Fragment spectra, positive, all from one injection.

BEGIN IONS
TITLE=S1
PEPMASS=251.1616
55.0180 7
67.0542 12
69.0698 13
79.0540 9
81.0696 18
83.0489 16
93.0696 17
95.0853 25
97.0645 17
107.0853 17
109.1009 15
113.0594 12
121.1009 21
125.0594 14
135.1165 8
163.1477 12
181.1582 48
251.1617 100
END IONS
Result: Ion formula probably C13H24NaO3+. Elutes at 10.4 min.
Peak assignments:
- 55.0180 C3H3O+
- 67.0542 C5H7+
- 69.0698 C5H9+
- 79.0540 C6H7+
- 81.0696 C6H9+
- 83.0489 C5H7O+
- 93.0696 C7H9+
- 95.0853 C7H11+
- 97.0645 C6H9O+
- 107.0853 C8H11+
- 109.1009 C8H13+
- 113.0594 C6H9O2+
- 121.1009 C9H13+
- 125.0594 C7H9O2+
- 135.1165 C10H15+
- 163.1477 C12H19+ loss of CH5NaO3
- 181.1582 C12H21O+ loss of CH3NaO2
- 251.1617 C13H24NaO3+ (precursor)

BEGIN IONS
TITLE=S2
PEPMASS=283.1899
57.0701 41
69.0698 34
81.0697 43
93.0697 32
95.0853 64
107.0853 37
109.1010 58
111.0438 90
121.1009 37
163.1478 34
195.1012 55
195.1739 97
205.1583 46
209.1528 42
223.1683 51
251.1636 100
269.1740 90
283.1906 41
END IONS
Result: C16H27O4+; most likely C16H26O4 as [M+H]+. No structure assigned. Elutes at 10.5 min.
Peak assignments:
- 57.0701 C4H9+
- 69.0698 C5H9+
- 81.0697 C6H9+
- 93.0697 C7H9+
- 95.0853 C7H11+
- 107.0853 C8H11+
- 109.1010 C8H13+
- 111.0438 C6H7O2+
- 121.1009 C9H13+
- 163.1478 C12H19+
- 195.1012 C11H15O3+ loss of C5H12O
- 195.1739 C13H23O+ loss of C3H4O3
- 205.1583 C14H21O+ loss of C2H6O3
- 209.1528 C13H21O2+ loss of C3H6O2
- 223.1683 C14H23O2+ loss of C2H4O2
- 251.1636 C15H23O3+ loss of CH4O
- 269.1740 C15H25O4+ loss of CH2
- 283.1906 C16H27O4+ (precursor)

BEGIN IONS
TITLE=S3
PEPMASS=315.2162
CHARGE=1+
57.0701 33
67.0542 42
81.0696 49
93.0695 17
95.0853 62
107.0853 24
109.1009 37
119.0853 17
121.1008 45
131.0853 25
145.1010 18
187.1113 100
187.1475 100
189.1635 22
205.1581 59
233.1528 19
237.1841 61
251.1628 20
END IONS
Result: C17H31O5+; most likely C17H30O5 as [M+H]+. No structure assigned. Elutes at 10.3 min.
Peak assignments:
- 57.0701 C4H9+
- 67.0542 C5H7+
- 81.0696 C6H9+
- 93.0695 C7H9+
- 95.0853 C7H11+
- 107.0853 C8H11+
- 109.1009 C8H13+
- 119.0853 C9H11+
- 121.1008 C9H13+
- 131.0853 C10H11+
- 145.1010 C11H13+
- 187.1475 C14H19+
- 189.1635 C14H21+
- 205.1581 C14H21O+
- 233.1528 C15H21O2+ loss of C2H10O3
- 237.1841 C15H25O2+ loss of C2H6O3
- 251.1628 C15H23O3+ loss of C2H8O2

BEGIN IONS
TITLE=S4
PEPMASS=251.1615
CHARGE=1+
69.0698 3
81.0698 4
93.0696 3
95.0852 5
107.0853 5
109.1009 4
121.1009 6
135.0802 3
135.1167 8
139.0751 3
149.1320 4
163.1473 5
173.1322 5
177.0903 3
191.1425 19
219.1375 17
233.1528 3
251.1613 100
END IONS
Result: Ion formula probably C13H24NaO3+. Elutes at 10.2 min.
Peak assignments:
- 69.0698 C5H9+
- 81.0698 C6H9+
- 93.0696 C7H9+
- 95.0852 C7H11+
- 107.0853 C8H11+
- 109.1009 C8H13+
- 121.1009 C9H13+
- 135.0802 C9H11O+
- 135.1167 C10H15+
- 139.0751 C8H11O2+
- 149.1320 C11H17+
- 163.1473 C12H19+ loss of CH5NaO3
- 173.1322 C13H17+ loss of H7NaO3
- 191.1425 C13H19O+ loss of H5NaO2
- 251.1613 C13H24NaO3+ (precursor)

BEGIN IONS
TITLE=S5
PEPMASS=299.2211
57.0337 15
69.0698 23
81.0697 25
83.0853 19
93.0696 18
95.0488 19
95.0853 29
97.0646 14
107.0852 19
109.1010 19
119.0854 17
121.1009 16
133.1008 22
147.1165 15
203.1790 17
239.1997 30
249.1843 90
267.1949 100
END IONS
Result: C17H31O4+; most likely C17H30O4 as [M+H]+. No structure assigned. Elutes at 10.4 min.
Peak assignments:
- 57.0337 C3H5O+
- 69.0698 C5H9+
- 81.0697 C6H9+
- 83.0853 C6H11+
- 93.0696 C7H9+
- 95.0488 C6H7O+
- 95.0853 C7H11+
- 97.0646 C6H9O+
- 107.0852 C8H11+
- 109.1010 C8H13+
- 119.0854 C9H11+
- 121.1009 C9H13+
- 133.1008 C10H13+
- 147.1165 C11H15+
- 203.1790 C15H23+ loss of C2H8O4
- 239.1997 C15H27O2+ loss of C2H4O2
- 249.1843 C16H25O2+ loss of CH6O2
- 267.1949 C16H27O3+ loss of CH4O

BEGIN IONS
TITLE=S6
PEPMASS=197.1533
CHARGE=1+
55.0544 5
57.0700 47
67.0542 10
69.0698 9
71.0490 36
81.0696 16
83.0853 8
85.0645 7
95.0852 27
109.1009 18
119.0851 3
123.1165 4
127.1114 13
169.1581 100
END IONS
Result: [M+H-H2O]+ of C12H22O3; a weak lead is 5-oxododecanoic Acid, CCCCCCCC(=O)CCCC(=O)O or something close to it. Elutes at 10.5 min.
Possible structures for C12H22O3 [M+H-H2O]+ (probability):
- 5-oxododecanoic Acid, CCCCCCCC(=O)CCCC(=O)O (0.36)
- 4-keto lauric acid, CCCCCCCCC(=O)CCC(=O)O (0.03)
- none of these (0.61)
Peak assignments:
- 55.0544 C4H7+
- 57.0700 C4H9+
- 67.0542 C5H7+
- 69.0698 C5H9+
- 71.0490 C4H7O+
- 81.0696 C6H9+
- 83.0853 C6H11+
- 85.0645 C5H9O+
- 95.0852 C7H11+
- 109.1009 C8H13+ loss of C4H8O2
- 127.1114 C8H15O+ loss of C4H6O
- 169.1581 C11H21O+ loss of CO

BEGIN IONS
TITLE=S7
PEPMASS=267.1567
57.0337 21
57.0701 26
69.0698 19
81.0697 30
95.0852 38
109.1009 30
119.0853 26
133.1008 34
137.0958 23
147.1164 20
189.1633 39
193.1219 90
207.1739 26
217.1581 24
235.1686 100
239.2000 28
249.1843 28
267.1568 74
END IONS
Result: C13H24NaO4+; most likely C13H24O4 as [M+Na]+. No structure assigned. This ion alone may not settle the call. Elutes at 10.4 min.
Peak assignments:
- 57.0337 C3H5O+
- 57.0701 C4H9+
- 69.0698 C5H9+
- 81.0697 C6H9+
- 95.0852 C7H11+
- 109.1009 C8H13+
- 119.0853 C9H11+
- 133.1008 C10H13+
- 137.0958 C9H13O+
- 147.1164 C11H15+
- 193.1219 C12H17O2+ loss of CH7NaO2
- 267.1568 C13H24NaO4+ (precursor)

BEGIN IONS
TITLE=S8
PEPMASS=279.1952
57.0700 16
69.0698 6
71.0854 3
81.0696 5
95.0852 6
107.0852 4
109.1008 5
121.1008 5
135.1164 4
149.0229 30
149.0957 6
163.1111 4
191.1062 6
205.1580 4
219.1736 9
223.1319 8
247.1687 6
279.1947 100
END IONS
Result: The ion is C17H27O3+. Elutes at 10.4 min.
Peak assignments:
- 57.0700 C4H9+
- 69.0698 C5H9+
- 71.0854 C5H11+
- 81.0696 C6H9+
- 95.0852 C7H11+
- 107.0852 C8H11+
- 109.1008 C8H13+
- 121.1008 C9H13+
- 135.1164 C10H15+
- 149.0957 C10H13O+
- 163.1111 C11H15O+
- 191.1062 C12H15O2+ loss of C5H12O
- 205.1580 C14H21O+ loss of C3H6O2
- 219.1736 C15H23O+ loss of C2H4O2
- 223.1319 C13H19O3+ loss of C4H8
- 247.1687 C16H23O2+ loss of CH4O
- 279.1947 C17H27O3+ (precursor)

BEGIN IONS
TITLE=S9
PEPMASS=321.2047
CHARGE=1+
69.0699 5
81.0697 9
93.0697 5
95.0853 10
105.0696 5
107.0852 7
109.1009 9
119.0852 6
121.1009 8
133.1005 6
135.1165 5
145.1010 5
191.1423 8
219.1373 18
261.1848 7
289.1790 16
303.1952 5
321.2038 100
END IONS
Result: A weak lead: FA 16:2;O2 methyl ester, C17H30O4, [M+Na]+. This ion alone may not settle the call. Elutes at 10.4 min.
Peak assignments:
- 69.0699 C5H9+
- 81.0697 C6H9+
- 93.0697 C7H9+
- 95.0853 C7H11+
- 105.0696 C8H9+
- 107.0852 C8H11+
- 109.1009 C8H13+
- 119.0852 C9H11+
- 121.1009 C9H13+
- 133.1005 C10H13+
- 135.1165 C10H15+
- 145.1010 C11H13+
- 191.1423 C13H19O+
- 219.1373 C14H19O2+
- 261.1848 C17H25O2+ loss of H5NaO2
- 321.2038 C17H30NaO4+ (precursor)

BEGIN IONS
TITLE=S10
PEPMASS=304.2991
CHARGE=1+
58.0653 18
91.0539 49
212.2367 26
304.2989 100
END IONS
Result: Likely Benzododecinium, CCCCCCCCCCCC[N+](C)(C)Cc1ccccc1 or a close isomer (C21H38N, [M]+). Class: Benzene and substituted derivatives. Elutes at 10.3 min.
Possible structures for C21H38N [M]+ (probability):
- Benzododecinium, CCCCCCCCCCCC[N+](C)(C)Cc1ccccc1 (0.82)
- none of these (0.18)
Peak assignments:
- 58.0653 C3H8N+
- 91.0539 C7H7+
- 212.2367 C14H30N+ loss of C7H8
- 304.2989 C21H38N+ (precursor)

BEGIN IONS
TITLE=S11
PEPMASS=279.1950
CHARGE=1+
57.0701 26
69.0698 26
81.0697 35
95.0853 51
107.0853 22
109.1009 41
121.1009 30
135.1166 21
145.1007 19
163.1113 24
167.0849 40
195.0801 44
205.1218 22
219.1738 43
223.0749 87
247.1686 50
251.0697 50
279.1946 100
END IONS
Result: The ion is C17H27O3+. Elutes at 10.5 min.
Possible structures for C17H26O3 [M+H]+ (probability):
- COC(=O)CC1=C(C)C(=O)CC2C(C)(C)CCCC12C (0.10)
- none of these (0.90)
Peak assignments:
- 57.0701 C4H9+
- 69.0698 C5H9+
- 81.0697 C6H9+
- 95.0853 C7H11+
- 107.0853 C8H11+
- 109.1009 C8H13+
- 121.1009 C9H13+
- 135.1166 C10H15+
- 145.1007 C11H13+
- 163.1113 C11H15O+
- 205.1218 C13H17O2+ loss of C4H10O
- 219.1738 C15H23O+ loss of C2H4O2
- 247.1686 C16H23O2+ loss of CH4O
- 279.1946 C17H27O3+ (precursor)

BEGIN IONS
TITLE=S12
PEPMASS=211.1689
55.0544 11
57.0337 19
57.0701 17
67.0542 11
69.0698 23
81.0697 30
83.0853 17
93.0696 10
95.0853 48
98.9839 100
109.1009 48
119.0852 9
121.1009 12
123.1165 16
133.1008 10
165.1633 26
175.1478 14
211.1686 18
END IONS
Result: The ion is C13H23O2+. Elutes at 10.4 min.
Peak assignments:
- 55.0544 C4H7+
- 57.0337 C3H5O+
- 57.0701 C4H9+
- 67.0542 C5H7+
- 69.0698 C5H9+
- 81.0697 C6H9+
- 83.0853 C6H11+
- 93.0696 C7H9+
- 95.0853 C7H11+
- 109.1009 C8H13+
- 121.1009 C9H13+ loss of C4H10O2
- 123.1165 C9H15+ loss of C4H8O2
- 133.1008 C10H13+ loss of C3H10O2
- 165.1633 C12H21+ loss of CH2O2
- 175.1478 C13H19+ loss of 2 H2O
- 211.1686 C13H23O2+ (precursor)

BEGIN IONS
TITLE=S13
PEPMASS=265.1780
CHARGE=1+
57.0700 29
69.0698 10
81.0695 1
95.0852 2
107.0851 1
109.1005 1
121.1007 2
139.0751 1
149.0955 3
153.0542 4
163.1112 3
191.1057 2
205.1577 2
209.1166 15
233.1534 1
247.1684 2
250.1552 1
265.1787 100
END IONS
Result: C16H25O3+; most likely C16H24O3 as [M+H]+. No structure assigned. Elutes at 10.5 min.
Peak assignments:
- 57.0700 C4H9+
- 69.0698 C5H9+
- 81.0695 C6H9+
- 95.0852 C7H11+
- 121.1007 C9H13+
- 139.0751 C8H11O2+
- 149.0955 C10H13O+
- 153.0542 C8H9O3+
- 163.1112 C11H15O+
- 191.1057 C12H15O2+ loss of C4H10O
- 205.1577 C14H21O+ loss of C2H4O2
- 209.1166 C12H17O3+ loss of C4H8
- 247.1684 C16H23O2+ loss of H2O
- 265.1787 C16H25O3+ (precursor)

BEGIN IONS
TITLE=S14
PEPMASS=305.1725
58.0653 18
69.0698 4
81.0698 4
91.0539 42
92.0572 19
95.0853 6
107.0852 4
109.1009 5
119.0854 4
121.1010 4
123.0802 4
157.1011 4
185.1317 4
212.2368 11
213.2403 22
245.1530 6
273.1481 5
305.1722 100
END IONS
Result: C16H26NaO4+; most likely C16H26O4 as [M+Na]+. No structure assigned. Elutes at 10.3 min.

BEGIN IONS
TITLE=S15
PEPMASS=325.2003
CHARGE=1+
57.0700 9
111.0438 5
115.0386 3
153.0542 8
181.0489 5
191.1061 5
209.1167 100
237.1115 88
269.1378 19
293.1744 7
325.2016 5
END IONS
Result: C18H29O5+; most likely C18H28O5 as [M+H]+. No structure assigned. Elutes at 10.3 min.
Peak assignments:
- 57.0700 C4H9+
- 111.0438 C6H7O2+
- 153.0542 C8H9O3+
- 181.0489 C9H9O4+
- 191.1061 C12H15O2+
- 209.1167 C12H17O3+
- 237.1115 C13H17O4+ loss of C5H12O
- 269.1378 C14H21O5+ loss of C4H8
- 293.1744 C17H25O4+ loss of CH4O
- 325.2016 C18H29O5+ (precursor)

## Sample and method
Source given for the study: environmental samples
Extract: PPL solid-phase extraction
Material: algae extract 5% in marine DOM
Method: laboratory 16
Title: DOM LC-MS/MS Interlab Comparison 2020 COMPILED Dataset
